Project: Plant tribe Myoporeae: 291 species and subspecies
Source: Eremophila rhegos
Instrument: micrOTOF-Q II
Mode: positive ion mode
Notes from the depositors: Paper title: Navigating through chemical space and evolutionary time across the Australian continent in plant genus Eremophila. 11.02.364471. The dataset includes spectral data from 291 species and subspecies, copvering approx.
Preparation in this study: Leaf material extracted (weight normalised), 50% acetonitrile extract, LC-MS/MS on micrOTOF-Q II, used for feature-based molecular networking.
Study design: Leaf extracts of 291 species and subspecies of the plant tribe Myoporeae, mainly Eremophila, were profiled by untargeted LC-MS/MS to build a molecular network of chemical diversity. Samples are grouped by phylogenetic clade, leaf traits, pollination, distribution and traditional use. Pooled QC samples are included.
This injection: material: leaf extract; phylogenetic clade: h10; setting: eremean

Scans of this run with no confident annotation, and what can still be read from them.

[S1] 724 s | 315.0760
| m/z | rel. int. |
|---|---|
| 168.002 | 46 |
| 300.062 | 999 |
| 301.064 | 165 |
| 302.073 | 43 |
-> Likely metal adduct ion. Estimated probability 0.62.

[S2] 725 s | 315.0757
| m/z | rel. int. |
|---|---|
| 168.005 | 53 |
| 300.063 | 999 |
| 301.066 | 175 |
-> Likely metal adduct ion. Estimated probability 0.62.

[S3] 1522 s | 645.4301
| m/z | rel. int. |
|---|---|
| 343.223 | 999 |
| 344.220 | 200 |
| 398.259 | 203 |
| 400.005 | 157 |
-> Tentative composition C36H62NaO8+. Estimated probability 0.60.
